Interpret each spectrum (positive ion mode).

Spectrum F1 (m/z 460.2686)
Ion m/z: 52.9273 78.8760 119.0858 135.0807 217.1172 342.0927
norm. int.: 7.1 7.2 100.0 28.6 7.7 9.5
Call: Ion formula probably C26H38NO6+. Retention 0.5 min.
Peak assignments: 119.0858 C9H11+; 135.0807 C9H11O+

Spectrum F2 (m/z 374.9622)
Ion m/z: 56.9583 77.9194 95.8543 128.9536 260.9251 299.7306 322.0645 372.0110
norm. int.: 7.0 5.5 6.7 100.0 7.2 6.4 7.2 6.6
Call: Reads as inorganic or metal-containing ion. Retention 0.5 min.

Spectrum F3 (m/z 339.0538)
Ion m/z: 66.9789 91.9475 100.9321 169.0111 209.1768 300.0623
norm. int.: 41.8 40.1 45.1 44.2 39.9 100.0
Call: Reads as inorganic or metal-containing ion. This scan alone may not settle the call. Retention 0.5 min.

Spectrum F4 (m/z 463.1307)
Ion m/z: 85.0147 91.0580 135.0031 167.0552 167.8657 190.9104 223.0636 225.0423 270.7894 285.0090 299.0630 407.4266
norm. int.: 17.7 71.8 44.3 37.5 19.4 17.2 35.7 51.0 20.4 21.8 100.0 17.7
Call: Ion formula probably C23H22F3N2O3S+. This scan alone may not settle the call. Retention 0.2 min.
Peak assignments: 91.0580 C4H11S+; 135.0031 C3H4FN2OS+; 167.0552 C6H12FO2S+; 285.0090 C12H6F3NO2S+•; 299.0630 C16H9F2N2O2+ loss of C7H13FOS

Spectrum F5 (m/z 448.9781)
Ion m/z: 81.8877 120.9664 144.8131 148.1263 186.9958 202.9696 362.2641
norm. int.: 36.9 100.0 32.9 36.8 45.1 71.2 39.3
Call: Reads as inorganic or metal-containing ion. Retention 0.5 min.

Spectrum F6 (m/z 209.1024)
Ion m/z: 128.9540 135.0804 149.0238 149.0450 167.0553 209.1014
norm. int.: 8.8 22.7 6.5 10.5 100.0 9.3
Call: Ion formula probably C8H17O6+. The spectrum may be mixed. Retention 0.4 min.
Peak assignments: 149.0450 C5H9O5+ loss of C3H8O; 167.0553 C5H11O6+ loss of C3H6; 209.1014 C8H17O6+ precursor
Candidates for C8H16O6 [M+H]+, with the chance of each: 0.19 propan-2-yl (2S,3R,4R)-2,3,4,5-tetrahydroxypentanoate, CC(C)OC(=O)C(O)C(O)C(O)CO; 0.81 not listed

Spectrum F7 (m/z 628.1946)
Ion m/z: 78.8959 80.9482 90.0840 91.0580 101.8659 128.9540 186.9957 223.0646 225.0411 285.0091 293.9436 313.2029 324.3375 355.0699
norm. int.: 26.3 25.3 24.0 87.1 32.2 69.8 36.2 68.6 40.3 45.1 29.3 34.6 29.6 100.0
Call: Reads as siloxane background ion. This scan alone may not settle the call. Retention 0.3 min.

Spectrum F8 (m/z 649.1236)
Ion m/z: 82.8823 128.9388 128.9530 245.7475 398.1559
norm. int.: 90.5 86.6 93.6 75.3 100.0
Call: Reads as inorganic or metal-containing ion. Retention 0.4 min.

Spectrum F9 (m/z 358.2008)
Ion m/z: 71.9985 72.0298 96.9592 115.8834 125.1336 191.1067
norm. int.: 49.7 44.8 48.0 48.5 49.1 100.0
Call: Ion formula probably C21H28NO4+. Retention 0.4 min.

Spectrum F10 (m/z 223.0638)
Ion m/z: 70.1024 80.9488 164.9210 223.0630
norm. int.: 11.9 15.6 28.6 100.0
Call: Reads as inorganic or metal-containing ion. This scan alone may not settle the call. Retention 0.2 min.

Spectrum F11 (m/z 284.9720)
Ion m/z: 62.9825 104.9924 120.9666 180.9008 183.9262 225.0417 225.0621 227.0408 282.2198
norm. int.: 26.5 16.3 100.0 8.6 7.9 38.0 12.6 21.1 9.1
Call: Probably not a sample metabolite as such: salt cluster ion, C4H9O8PNa3+. Retention 0.5 min.

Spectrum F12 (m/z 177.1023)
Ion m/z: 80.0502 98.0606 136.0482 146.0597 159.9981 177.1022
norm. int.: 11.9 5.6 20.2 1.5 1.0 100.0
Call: [M+H]+ of C10H12N2O: cotinine, CN1C(=O)CCC1c1cccnc1. Retention 0.3 min.

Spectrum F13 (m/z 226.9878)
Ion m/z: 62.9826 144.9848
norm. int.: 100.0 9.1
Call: Probably not a sample metabolite as such: salt cluster ion, C4H7O5Na4+. Retention 0.2 min.

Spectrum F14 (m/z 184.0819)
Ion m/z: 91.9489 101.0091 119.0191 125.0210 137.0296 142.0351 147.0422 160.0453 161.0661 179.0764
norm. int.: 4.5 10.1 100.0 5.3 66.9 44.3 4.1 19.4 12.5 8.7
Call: Probably not a sample metabolite as such: magnesium adduct ion, MgC7H14NO3+. Retention 0.4 min.

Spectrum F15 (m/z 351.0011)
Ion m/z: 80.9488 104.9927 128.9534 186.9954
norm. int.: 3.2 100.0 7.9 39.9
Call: Probably not a sample metabolite as such: salt cluster ion, C8H12O8Na5+. Retention 0.2 min.

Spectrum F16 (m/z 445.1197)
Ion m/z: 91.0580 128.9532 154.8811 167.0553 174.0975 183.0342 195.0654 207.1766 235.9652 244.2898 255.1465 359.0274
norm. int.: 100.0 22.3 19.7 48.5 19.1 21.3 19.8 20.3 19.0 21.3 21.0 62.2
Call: [M+K]+ of C20H26N2O5S; a weak lead is alacepril, CC(=O)SCC(C)C(=O)N1CCCC1C(=O)NC(Cc1ccccc1)C(=O)O or something close to it. Retention 0.4 min.

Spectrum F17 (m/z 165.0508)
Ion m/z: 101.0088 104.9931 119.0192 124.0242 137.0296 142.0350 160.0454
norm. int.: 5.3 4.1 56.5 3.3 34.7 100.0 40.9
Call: Probably not a sample metabolite as such: magnesium adduct ion, MgC6H9N2O2+. Retention 0.5 min.

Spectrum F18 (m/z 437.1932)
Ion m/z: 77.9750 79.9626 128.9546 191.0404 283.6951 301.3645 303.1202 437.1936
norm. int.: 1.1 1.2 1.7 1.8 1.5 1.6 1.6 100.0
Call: Ion formula C24H30NaO6+; adduct and structure open. This scan alone may not settle the call. Retention 0.5 min.

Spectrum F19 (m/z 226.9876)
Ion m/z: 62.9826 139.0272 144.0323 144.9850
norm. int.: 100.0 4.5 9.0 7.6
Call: Probably not a sample metabolite as such: salt cluster ion, C4H7O5Na4+. Retention 0.5 min.

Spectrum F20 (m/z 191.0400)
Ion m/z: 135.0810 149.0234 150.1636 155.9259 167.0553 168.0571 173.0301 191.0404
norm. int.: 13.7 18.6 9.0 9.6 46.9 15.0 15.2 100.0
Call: Reads as siloxane background ion. The spectrum may be mixed. Retention 0.5 min.

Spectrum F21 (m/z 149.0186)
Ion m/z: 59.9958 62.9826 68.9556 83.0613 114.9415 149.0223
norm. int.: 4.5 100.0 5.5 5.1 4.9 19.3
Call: Reads as inorganic or metal-containing ion. Retention 0.2 min.

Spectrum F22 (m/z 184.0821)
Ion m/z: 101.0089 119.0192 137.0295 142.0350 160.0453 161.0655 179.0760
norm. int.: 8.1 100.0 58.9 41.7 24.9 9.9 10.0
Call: Probably not a sample metabolite as such: magnesium adduct ion, MgC7H14NO3+. Retention 0.2 min.

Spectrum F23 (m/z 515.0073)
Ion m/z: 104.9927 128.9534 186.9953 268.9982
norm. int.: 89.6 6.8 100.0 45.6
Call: Ranked ion formulas (unconfirmed): C12H18N2NaO15P2+, score 0.12. Retention 0.5 min.

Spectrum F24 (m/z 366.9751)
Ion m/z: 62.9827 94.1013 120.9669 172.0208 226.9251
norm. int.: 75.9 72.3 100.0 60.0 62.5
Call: Reads as inorganic or metal-containing ion. Retention 0.5 min.

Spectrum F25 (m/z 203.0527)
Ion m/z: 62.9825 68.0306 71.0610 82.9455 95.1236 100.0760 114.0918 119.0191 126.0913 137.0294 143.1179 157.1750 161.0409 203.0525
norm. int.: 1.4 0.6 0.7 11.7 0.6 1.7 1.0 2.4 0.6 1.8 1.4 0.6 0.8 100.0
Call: Reads as inorganic or metal-containing ion. This scan alone may not settle the call. Retention 0.2 min.

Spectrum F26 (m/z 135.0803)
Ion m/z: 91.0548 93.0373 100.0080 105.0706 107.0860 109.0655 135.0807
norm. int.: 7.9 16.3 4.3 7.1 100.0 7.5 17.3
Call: Likely formula C9H10O ([M+H]+, ion C9H11O+). Likely class: Benzene and substituted derivatives. Retention 0.5 min.
Peak assignments: 91.0548 C7H7+ loss of C2H4O; 105.0706 C8H9+ loss of CH2O; 107.0860 C8H11+ loss of CO; 109.0655 C7H9O+ loss of C2H2; 135.0807 C9H11O+ precursor
Candidates for C9H10O [M+H]+, with the chance of each: 0.15 3,4-Dimethylbenzaldehyde, Cc1ccc(C=O)cc1C; 0.07 2,4-Dimethylbenzaldehyde, Cc1ccc(C=O)c(C)c1; 0.04 3,5-Dimethylbenzaldehyde, Cc1cc(C)cc(C=O)c1; 0.74 not listed

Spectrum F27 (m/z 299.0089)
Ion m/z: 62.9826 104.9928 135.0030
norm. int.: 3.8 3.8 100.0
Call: Not annotated. Retention 0.4 min.

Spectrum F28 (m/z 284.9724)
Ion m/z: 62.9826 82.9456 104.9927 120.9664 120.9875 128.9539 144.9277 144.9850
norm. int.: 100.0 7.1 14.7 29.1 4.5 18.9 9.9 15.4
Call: Reads as inorganic or metal-containing ion. Retention 0.2 min.

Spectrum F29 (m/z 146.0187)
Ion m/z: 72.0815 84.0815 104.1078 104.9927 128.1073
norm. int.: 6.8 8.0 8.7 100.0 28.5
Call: Probably not a sample metabolite as such: salt cluster ion, C4H6NO2Na2+. This scan alone may not settle the call. Retention 0.5 min.

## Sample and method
Organism: Homo sapiens
Instrument: Thermo Scientific Q Exactive Orbitrap
Material: cerebrospinal fluid
Treatment: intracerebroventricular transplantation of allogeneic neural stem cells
Time: 1 month after transplantation
Clinical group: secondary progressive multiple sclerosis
Method: lipidomics positive mode
Sample metadata: time group: FU1
Study: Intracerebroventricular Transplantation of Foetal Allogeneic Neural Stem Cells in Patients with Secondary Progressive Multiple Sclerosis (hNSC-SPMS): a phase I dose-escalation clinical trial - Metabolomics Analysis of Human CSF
